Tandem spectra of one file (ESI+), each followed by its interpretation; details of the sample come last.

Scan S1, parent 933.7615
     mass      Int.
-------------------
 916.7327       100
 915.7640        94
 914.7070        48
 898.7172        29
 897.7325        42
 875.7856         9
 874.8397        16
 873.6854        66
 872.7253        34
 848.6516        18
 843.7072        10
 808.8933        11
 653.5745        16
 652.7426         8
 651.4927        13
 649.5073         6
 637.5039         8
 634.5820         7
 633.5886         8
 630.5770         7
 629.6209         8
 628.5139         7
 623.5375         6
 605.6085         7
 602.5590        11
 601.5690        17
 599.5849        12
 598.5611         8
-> Tentative composition C59H101N2O6+. This ion alone may not settle the call. Retention time: 26.0 min.

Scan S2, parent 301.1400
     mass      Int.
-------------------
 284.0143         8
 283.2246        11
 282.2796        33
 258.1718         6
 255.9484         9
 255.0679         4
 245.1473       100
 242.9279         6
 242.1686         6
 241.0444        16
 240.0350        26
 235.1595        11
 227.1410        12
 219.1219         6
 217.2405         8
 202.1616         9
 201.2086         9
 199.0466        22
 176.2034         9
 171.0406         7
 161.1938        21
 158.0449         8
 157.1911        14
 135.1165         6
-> Tentative composition C16H22NaO4+. This scan alone may not settle the call. Retention time: 26.0 min.

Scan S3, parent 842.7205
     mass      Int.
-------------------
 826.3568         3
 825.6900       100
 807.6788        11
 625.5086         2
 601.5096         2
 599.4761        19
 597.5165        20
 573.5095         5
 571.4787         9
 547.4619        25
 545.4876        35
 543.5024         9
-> Tentative composition C53H96NO6+. Retention time: 26.1 min.

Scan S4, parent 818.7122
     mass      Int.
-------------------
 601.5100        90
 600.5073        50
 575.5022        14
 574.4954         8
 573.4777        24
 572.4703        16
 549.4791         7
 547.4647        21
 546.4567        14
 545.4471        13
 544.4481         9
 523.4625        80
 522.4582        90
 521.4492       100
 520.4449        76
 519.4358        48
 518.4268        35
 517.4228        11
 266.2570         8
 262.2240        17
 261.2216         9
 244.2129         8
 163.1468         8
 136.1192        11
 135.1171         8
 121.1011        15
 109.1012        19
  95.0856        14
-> Ion formula C51H94NO6+; adduct and structure open. The selected precursor is its M+2 isotope peak. Retention time: 26.1 min.

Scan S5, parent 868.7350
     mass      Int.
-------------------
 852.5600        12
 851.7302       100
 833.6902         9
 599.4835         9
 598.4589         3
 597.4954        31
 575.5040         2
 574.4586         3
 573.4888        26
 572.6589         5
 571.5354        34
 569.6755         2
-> Ion formula C55H98NO6+; adduct and structure open. Retention time: 26.1 min.

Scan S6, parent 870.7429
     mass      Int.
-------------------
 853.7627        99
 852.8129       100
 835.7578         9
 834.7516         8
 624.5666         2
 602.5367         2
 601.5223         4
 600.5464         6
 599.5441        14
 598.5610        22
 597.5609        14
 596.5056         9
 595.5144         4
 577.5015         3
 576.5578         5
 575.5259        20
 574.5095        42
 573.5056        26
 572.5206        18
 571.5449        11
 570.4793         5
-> Tentative composition C55H98NO6+. The selected precursor is its M+2 isotope peak. Retention time: 26.3 min.

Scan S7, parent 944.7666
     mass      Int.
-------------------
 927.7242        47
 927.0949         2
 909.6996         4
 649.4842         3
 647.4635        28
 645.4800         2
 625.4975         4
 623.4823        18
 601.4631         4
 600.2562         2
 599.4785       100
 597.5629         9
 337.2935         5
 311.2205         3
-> Ion formula C61H102NO6+; adduct and structure open. This scan alone may not settle the call. Retention time: 26.3 min.

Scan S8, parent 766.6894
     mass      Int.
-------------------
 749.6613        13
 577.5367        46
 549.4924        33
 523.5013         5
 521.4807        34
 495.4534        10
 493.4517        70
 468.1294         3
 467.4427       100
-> Ion formula C47H92NO6+; adduct and structure open. Retention time: 26.4 min.

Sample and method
Species: Homo sapiens
Study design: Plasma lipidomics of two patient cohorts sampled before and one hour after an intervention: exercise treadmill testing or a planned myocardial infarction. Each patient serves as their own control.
Sample: material: plasma; extract: modified Folch chloroform/methanol; method: LC-MS positive mode, Orbitrap Velos, CSH column
Dataset: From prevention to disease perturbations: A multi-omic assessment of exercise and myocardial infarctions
